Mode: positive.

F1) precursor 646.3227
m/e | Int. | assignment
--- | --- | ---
89.060 | 336 | C4H9O2+
90.092 | 295 | 
100.113 | 399 | 
101.060 | 236 | C5H9O2+
107.050 | 572 | C7H7O+
115.076 | 324 | C6H11O2+
149.060 | 1000 | C9H9O2+
163.112 | 904 | C11H15O+
177.055 | 485 | C10H9O3+
205.123 | 644 | C13H17O2+
323.113 | 432 | C16H19O7+
337.252 | 313 | C24H33O+
379.176 | 327 | C20H27O7+
407.171 | 733 | C21H27O8+
408.173 | 221 | 
412.284 | 241 | 
527.227 | 704 | C29H35O9+
528.230 | 243 | 
Annotation: Tentative composition C34H48NO11+. tR 14.4 min.

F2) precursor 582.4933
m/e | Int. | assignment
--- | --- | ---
57.071 | 289 | C4H9+
59.050 | 83 | C3H7O+
71.087 | 419 | C5H11+
73.066 | 168 | C4H9O+
85.102 | 328 | C6H13+
87.045 | 91 | C4H7O2+
89.061 | 1000 | 
90.092 | 91 | 
97.102 | 87 | C7H13+
100.113 | 124 | 
105.071 | 196 | C8H9+
133.086 | 146 | 
177.112 | 85 | 
186.222 | 413 | C12H28N+
282.279 | 85 | C18H36NO+
337.252 | 98 | 
353.247 | 146 | 
355.263 | 152 | 
Annotation: Tentative composition C31H68NO8+. tR 14.3 min.

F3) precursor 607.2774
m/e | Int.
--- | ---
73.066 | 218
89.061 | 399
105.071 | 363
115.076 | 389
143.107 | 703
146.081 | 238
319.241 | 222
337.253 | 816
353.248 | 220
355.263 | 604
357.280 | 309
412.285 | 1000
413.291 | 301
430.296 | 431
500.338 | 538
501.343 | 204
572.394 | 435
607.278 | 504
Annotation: Fragments with one fitting formula: 146.081 C6H12NO3+, 105.071 C8H9+, 89.061 C4H9O2+, 73.066 C4H9O+. Commonly read as 89.061 (polyethylene glycol unit), though other structures fit. Formula: undetermined. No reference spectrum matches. tR 14.3 min.

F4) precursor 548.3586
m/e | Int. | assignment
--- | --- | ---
73.030 | 225 | C3H5O2+
76.040 | 406 | C2H6NO2+
86.061 | 137 | C4H8NO+
89.061 | 287 | 
133.087 | 185 | 
135.117 | 165 | C10H15+
149.133 | 127 | C11H17+
158.081 | 236 | C7H12NO3+
161.133 | 171 | C12H17+
201.165 | 133 | C15H21+
215.180 | 297 | C16H23+
229.159 | 232 | C16H21O+
321.258 | 455 | C24H33+
339.268 | 750 | C24H35O+
340.273 | 178 | 
357.279 | 280 | C24H37O2+
414.301 | 1000 | C26H40NO3+
415.303 | 288 | 
Annotation: Likely formula C31H49NO7 ([M+H]+, ion C31H50NO7+). tR 14.4 min.
Candidates for C31H49NO7 [M+H]+, with the chance of each: CC(=O)CCC(=O)OC1CCC2(C)C(CCC3C2CC(O)C2(C)C(C(C)CCC(=O)NCC(=O)O)CCC32)C1 (in silico) (0.10); CC(=O)CCC(=O)OC1CC2C(CCC3CC(O)CCC32C)C2CCC(C(C)CCC(=O)NCC(=O)O)C12C (in silico) (0.04); none of these (0.86)

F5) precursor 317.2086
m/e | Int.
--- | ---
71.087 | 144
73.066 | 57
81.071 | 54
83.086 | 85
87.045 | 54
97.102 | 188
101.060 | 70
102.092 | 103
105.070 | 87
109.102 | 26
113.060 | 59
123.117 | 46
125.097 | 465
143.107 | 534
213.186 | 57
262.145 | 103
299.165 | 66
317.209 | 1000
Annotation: Candidate ion formulas, none certain: C15H29N2O5+, score 0.67. The first would be C15H28N2O5 as [M+H]+. Under C15H29N2O5+: fragments: 213.186 C13H25O2+, 143.107 C8H15O2+, 125.097 C8H13O+, 123.117 C9H15+, 113.060 C6H9O2+, 109.102 C8H13+, 105.070 C8H9+, 102.092 C5H12NO+, 101.060 C5H9O2+, 97.102 C7H13+, 87.045 C4H7O2+, 83.086 C6H11+, 81.071 C6H9+, 73.066 C4H9O+, 71.087 C5H11+. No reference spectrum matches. tR 14.3 min.

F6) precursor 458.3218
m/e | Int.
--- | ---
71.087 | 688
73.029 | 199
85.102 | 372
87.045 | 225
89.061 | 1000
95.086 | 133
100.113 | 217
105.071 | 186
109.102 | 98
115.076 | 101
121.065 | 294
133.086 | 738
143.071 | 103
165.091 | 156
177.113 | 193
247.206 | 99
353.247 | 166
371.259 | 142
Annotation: Fragments with one fitting formula: 109.102 C8H13+, 105.071 C8H9+, 100.113 C6H14N+, 95.086 C7H11+, 89.061 C4H9O2+, 87.045 C4H7O2+, 85.102 C6H13+, 73.029 C3H5O2+, 71.087 C5H11+. Commonly read as 89.061 (polyethylene glycol unit), though other structures fit. Candidate ion formulas, none certain: C23H44N3O6+, score 0.18. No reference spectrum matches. tR 14.3 min.

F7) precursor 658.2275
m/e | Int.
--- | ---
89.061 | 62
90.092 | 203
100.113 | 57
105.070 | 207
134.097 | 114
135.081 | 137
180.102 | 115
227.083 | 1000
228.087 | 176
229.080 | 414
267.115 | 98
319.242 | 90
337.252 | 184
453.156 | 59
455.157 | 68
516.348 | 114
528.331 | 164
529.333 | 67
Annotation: Fragments with one fitting formula: 134.097 C9H12N+, 105.070 C8H9+, 100.113 C6H14N+, 90.092 C4H12NO+, 89.061 C4H9O2+. Formula: undetermined. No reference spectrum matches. tR 14.3 min.

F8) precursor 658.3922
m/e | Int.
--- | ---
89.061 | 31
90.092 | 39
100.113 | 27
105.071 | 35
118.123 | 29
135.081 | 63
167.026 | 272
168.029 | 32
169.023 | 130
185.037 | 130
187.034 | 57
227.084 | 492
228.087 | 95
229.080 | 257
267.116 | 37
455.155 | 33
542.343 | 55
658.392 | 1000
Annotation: Fragments with one fitting formula: 118.123 C6H16NO+, 105.071 C8H9+, 100.113 C6H14N+, 90.092 C4H12NO+, 89.061 C4H9O2+. Formula: undetermined. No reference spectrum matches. tR 14.4 min.

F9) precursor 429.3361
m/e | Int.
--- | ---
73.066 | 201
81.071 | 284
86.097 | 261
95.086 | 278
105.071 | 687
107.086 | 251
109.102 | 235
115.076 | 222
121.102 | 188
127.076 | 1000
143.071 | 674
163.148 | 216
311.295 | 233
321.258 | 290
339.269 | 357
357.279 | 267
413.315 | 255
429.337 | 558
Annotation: Fragments with one fitting formula: 163.148 C12H19+, 121.102 C9H13+, 109.102 C8H13+, 107.086 C8H11+, 105.071 C8H9+, 95.086 C7H11+, 86.097 C5H12N+, 81.071 C6H9+, 73.066 C4H9O+. Commonly read as 86.097 (leucine or isoleucine immonium), though other structures fit. Formula: undetermined. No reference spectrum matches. tR 14.3 min.

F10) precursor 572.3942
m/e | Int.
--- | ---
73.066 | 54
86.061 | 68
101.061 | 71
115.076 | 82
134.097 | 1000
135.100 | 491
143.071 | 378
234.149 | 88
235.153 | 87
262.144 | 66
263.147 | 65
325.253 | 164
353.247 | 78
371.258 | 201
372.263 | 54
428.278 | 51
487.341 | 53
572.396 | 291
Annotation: Fragments with one fitting formula: 134.097 C9H12N+, 101.061 C5H9O2+, 86.061 C4H8NO+, 73.066 C4H9O+. Formula: undetermined. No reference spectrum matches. tR 14.3 min.

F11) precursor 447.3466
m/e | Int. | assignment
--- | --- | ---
73.066 | 155 | C4H9O+
74.097 | 223 | 
89.061 | 230 | 
95.086 | 162 | C7H11+
100.113 | 435 | 
101.061 | 528 | C5H9O2+
102.092 | 176 | 
105.071 | 271 | C8H9+
107.050 | 181 | C7H7O+
109.102 | 256 | C8H13+
115.076 | 178 | C6H11O2+
121.065 | 162 | C8H9O+
127.076 | 528 | C7H11O2+
321.259 | 250 | 
339.268 | 391 | 
357.279 | 328 | C24H37O2+
429.337 | 218 | C28H45O3+
447.347 | 1000 | C28H47O4+ (precursor)
Annotation: Likely CCC(O)COC(=O)CCC(C)C1CCC2C3CCC4CC(O)CCC4(C)C3CC(O)C12C or a close isomer (C28H48O5, [M+H-H2O]+). Likely class: Steroids and steroid derivatives. tR 14.3 min.
Candidates for C28H48O5 [M+H-H2O]+, with the chance of each: CCC(O)COC(=O)CCC(C)C1CCC2C3CCC4CC(O)CCC4(C)C3CC(O)C12C (0.07); CCC(CO)OC(=O)CCC(C)C1CCC2C3CCC4CC(O)CCC4(C)C3CC(O)C12C (0.05); CC(O)C(C)OC(=O)CCC(C)C1CCC2C3CCC4CC(O)CCC4(C)C3CC(O)C12C (0.05); none of these (0.83)

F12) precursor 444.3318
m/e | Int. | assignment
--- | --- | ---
57.071 | 160 | C4H9+
83.086 | 76 | C6H11+
89.061 | 463 | 
95.086 | 122 | C7H11+
100.113 | 1000 | 
101.116 | 68 | 
107.050 | 307 | C7H7O+
109.102 | 265 | C8H13+
121.065 | 247 | C8H9O+
133.086 | 354 | 
165.091 | 259 | C10H13O2+
177.113 | 67 | 
209.117 | 111 | C12H17O3+
213.128 | 51 | C15H17O+
233.190 | 88 | C16H25O+
277.216 | 118 | 
309.221 | 57 | 
315.180 | 208 | C16H27O6+
Annotation: Tentative composition C24H46NO6+. tR 14.3 min.

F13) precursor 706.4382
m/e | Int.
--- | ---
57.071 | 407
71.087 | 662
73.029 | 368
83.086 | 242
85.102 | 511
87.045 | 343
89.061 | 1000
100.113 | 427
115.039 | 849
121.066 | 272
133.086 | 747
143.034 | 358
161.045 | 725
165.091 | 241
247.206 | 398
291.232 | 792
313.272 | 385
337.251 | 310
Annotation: Fragments with one fitting formula: 121.066 C8H9O+, 115.039 C5H7O3+, 100.113 C6H14N+, 89.061 C4H9O2+, 87.045 C4H7O2+, 85.102 C6H13+, 83.086 C6H11+, 73.029 C3H5O2+, 71.087 C5H11+, 57.071 C4H9+. Commonly read as 89.061 (polyethylene glycol unit), though other structures fit. Formula: undetermined. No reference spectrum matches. tR 14.4 min.

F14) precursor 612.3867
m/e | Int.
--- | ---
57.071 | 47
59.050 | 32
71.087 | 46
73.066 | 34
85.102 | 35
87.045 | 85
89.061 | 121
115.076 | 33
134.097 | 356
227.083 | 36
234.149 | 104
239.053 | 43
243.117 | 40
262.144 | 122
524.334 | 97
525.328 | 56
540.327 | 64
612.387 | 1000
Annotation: Fragments with one fitting formula: 134.097 C9H12N+, 89.061 C4H9O2+, 87.045 C4H7O2+, 85.102 C6H13+, 73.066 C4H9O+, 71.087 C5H11+, 59.050 C3H7O+, 57.071 C4H9+. Commonly read as 89.061 (polyethylene glycol unit), though other structures fit. Formula: undetermined. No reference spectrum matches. tR 14.3 min.

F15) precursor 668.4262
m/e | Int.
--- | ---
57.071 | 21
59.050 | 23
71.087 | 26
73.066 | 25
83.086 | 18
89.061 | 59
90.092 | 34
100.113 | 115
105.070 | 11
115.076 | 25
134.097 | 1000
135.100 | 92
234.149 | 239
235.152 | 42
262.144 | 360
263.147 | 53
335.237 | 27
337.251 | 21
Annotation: Fragments with one fitting formula: 134.097 C9H12N+, 100.113 C6H14N+, 89.061 C4H9O2+. Formula: undetermined. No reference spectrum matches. tR 14.2 min.

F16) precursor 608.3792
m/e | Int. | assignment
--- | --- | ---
89.061 | 205 | 
105.070 | 176 | C8H9+
115.076 | 180 | C6H11O2+
143.107 | 251 | C8H15O2+
337.253 | 400 | C24H33O+
338.256 | 125 | 
339.268 | 174 | C24H35O+
353.246 | 139 | 
355.263 | 280 | C24H35O2+
357.279 | 1000 | C24H37O2+
358.282 | 218 | 
412.285 | 613 | C26H38NO3+
413.288 | 209 | 
414.300 | 237 | 
430.296 | 225 | C26H40NO4+
500.338 | 158 | C30H46NO5+
572.394 | 199 | 
573.400 | 129 | 
Annotation: Likely formula C33H53NO9 ([M+H]+, ion C33H54NO9+). Likely class: Steroids and steroid derivatives. This scan alone may not settle the call. tR 14.3 min.

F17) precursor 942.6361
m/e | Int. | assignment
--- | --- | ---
71.087 | 319 | C5H11+
73.030 | 30 | 
73.066 | 30 | 
85.102 | 160 | C6H13+
87.045 | 295 | C4H7O2+
89.061 | 1000 | C4H9O2+
121.065 | 102 | C8H9O+
131.070 | 27 | 
133.086 | 401 | C6H13O3+
135.080 | 22 | 
147.081 | 85 | C10H11O+
149.096 | 22 | 
165.091 | 55 | C10H13O2+
177.113 | 33 | 
247.205 | 255 | 
248.209 | 28 | 
291.232 | 164 | C19H31O2+
292.236 | 22 | 
Annotation: [M+NH4]+ of C47H88O17; a weak lead is CCCCCCCCCc1ccc(OCCOCCOCCOCCOCCOCCOCCOCCOCCOCCOCCOCCOCCOCCOCCOCCO)cc1 or something close to it. tR 14.3 min.
Candidates for C47H88O17 [M+NH4]+, with the chance of each: CCCCCCCCCc1ccc(OCCOCCOCCOCCOCCOCCOCCOCCOCCOCCOCCOCCOCCOCCOCCOCCO)cc1 (0.37); CCCCCCC(C)(C)c1ccc(OCCOCCOCCOCCOCCOCCOCCOCCOCCOCCOCCOCCOCCOCCOCCOCCO)cc1 (0.07); CCCCCC(C)(CC)c1ccc(OCCOCCOCCOCCOCCOCCOCCOCCOCCOCCOCCOCCOCCOCCOCCOCCO)cc1 (0.06); CCCC(C)(CC(C)C)c1ccc(OCCOCCOCCOCCOCCOCCOCCOCCOCCOCCOCCOCCOCCOCCOCCOCCO)cc1 (0.06); none of these (0.44)

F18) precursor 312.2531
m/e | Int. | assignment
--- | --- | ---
57.071 | 611 | C4H9+
83.086 | 52 | C6H11+
89.061 | 520 | 
91.055 | 289 | C7H7+
95.050 | 133 | C6H7O+
95.086 | 69 | C7H11+
105.070 | 246 | C8H9+
107.050 | 128 | C7H7O+
109.102 | 104 | C8H13+
110.105 | 45 | 
121.065 | 517 | C8H9O+
122.069 | 48 | 
149.023 | 113 | 
165.091 | 227 | C10H13O2+
183.102 | 1000 | C10H15O3+
184.105 | 112 | 
237.112 | 42 | 
310.224 | 39 | 
Annotation: [M+NH4]+ of C18H30O3; best candidate, uncertain: NP-40, CC(C)(C)CC(C)(C)c1ccc(OCCOCCO)cc1. tR 14.3 min.
Candidates for C18H30O3 [M+NH4]+, with the chance of each: NP-40, CC(C)(C)CC(C)(C)c1ccc(OCCOCCO)cc1 (0.52); 2-[2-[2-(2,4,4-trimethylpentan-2-yl)phenoxy]ethoxy]ethanol, CC(C)(C)CC(C)(C)c1ccccc1OCCOCCO (0.04); none of these (0.44)

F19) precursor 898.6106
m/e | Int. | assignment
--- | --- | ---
71.087 | 310 | C5H11+
73.066 | 24 | 
85.102 | 186 | C6H13+
87.045 | 319 | C4H7O2+
89.061 | 1000 | C4H9O2+
90.064 | 23 | 
121.065 | 101 | C8H9O+
131.071 | 53 | C6H11O3+
133.086 | 443 | C6H13O3+
135.081 | 25 | 
147.081 | 106 | C10H11O+
149.096 | 67 | C10H13O+
165.091 | 44 | 
177.113 | 83 | C8H17O4+
247.206 | 319 | C17H27O+
248.210 | 68 | 
291.232 | 226 | C19H31O2+
292.236 | 49 | 
Annotation: [M+NH4]+ of C45H84O16; a weak lead is CCCCCCCCCc1ccc(OCCOCCOCCOCCOCCOCCOCCOCCOCCOCCOCCOCCOCCOCCOCCO)cc1 or something close to it. tR 14.4 min.
Candidates for C45H84O16 [M+NH4]+, with the chance of each: CCCCCCCCCc1ccc(OCCOCCOCCOCCOCCOCCOCCOCCOCCOCCOCCOCCOCCOCCOCCO)cc1 (0.39); CCC(C)CCC(CC)c1ccc(OCCOCCOCCOCCOCCOCCOCCOCCOCCOCCOCCOCCOCCOCCOCCO)cc1 (0.04); none of these (0.57)

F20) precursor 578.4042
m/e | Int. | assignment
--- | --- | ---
76.040 | 304 | C2H6NO2+
87.045 | 147 | C4H7O2+
89.061 | 273 | 
105.070 | 162 | C8H9+
115.076 | 181 | C6H11O2+
146.118 | 807 | C7H16NO2+
209.133 | 285 | C16H17+
213.163 | 192 | C16H21+
227.143 | 244 | C16H19O+
228.162 | 159 | C12H22NO3+
319.243 | 478 | 
335.237 | 162 | 
337.252 | 1000 | 
338.257 | 246 | 
353.248 | 185 | 
371.258 | 337 | C24H35O3+
470.326 | 252 | C26H46O7+•
482.363 | 337 | C31H48NO3+
Annotation: Likely formula C33H55NO7 ([M+H]+, ion C33H56NO7+). Likely class: Steroids and steroid derivatives. This scan alone may not settle the call. tR 14.3 min.

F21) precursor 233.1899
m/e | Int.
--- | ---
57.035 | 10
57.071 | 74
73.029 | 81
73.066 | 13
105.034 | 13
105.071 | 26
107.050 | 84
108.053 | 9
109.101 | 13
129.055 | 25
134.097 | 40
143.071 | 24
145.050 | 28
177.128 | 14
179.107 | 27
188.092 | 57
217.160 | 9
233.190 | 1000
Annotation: Losses from the precursor: C4H8 to 177.128. Fragments with one fitting formula: 109.101 C8H13+, 105.071 C8H9+, 73.066 C4H9O+, 57.071 C4H9+, 57.035 C3H5O+. Formula: undetermined. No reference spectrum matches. tR 14.4 min.

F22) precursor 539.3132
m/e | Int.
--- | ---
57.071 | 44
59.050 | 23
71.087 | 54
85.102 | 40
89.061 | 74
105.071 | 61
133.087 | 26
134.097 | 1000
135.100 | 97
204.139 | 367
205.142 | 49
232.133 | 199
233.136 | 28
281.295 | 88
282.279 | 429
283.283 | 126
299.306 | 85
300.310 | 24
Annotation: Fragments with one fitting formula: 134.097 C9H12N+, 105.071 C8H9+, 89.061 C4H9O2+, 71.087 C5H11+. Formula: undetermined. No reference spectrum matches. tR 14.3 min.

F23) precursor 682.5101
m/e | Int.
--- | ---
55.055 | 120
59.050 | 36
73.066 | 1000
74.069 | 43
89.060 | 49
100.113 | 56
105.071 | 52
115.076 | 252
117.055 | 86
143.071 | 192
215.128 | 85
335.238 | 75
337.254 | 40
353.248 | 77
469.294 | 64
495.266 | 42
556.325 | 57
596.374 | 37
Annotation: Fragments with one fitting formula: 117.055 C5H9O3+, 105.071 C8H9+, 100.113 C6H14N+, 73.066 C4H9O+, 55.055 C4H7+. Candidate ion formulas, none certain: C35H72NO11+, score 0.20. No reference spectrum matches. tR 14.4 min.

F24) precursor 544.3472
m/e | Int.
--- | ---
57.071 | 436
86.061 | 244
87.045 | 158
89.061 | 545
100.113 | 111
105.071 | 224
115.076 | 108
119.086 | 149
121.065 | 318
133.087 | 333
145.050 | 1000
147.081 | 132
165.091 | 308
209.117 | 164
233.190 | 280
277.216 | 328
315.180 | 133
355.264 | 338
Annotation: Fragments with one fitting formula: 119.086 C9H11+, 115.076 C6H11O2+, 105.071 C8H9+, 100.113 C6H14N+, 89.061 C4H9O2+, 87.045 C4H7O2+, 86.061 C4H8NO+, 57.071 C4H9+. Commonly read as 89.061 (polyethylene glycol unit), though other structures fit. Formula: undetermined. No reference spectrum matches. tR 14.3 min.

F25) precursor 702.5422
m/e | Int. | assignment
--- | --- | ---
57.071 | 323 | C4H9+
59.050 | 134 | C3H7O+
67.055 | 133 | C5H7+
69.071 | 226 | C5H9+
71.087 | 371 | C5H11+
81.071 | 223 | C6H9+
83.086 | 373 | C6H11+
85.102 | 212 | C6H13+
89.061 | 231 | 
95.086 | 335 | C7H11+
97.102 | 229 | C7H13+
100.113 | 143 | C6H14N+
109.102 | 205 | C8H13+
134.118 | 1000 | C6H16NO2+
313.274 | 975 | C19H37O3+
339.290 | 869 | C21H39O3+
340.293 | 138 | 
574.349 | 137 | 
Annotation: Likely formula C39H76NO7P ([M+H]+, ion C39H77NO7P+). Likely class: Glycerophospholipids. tR 14.3 min.

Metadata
Species: Fusarium fujikuroi
Acquired on: Q Exactive
Study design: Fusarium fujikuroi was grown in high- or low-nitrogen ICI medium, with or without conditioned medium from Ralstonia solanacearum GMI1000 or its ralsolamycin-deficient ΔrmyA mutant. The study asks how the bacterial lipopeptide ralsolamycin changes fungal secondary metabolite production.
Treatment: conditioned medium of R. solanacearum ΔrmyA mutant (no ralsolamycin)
Medium: high-nitrogen ICI medium (60 mM NH4NO3)
Material: culture extract
Study: Fusarium
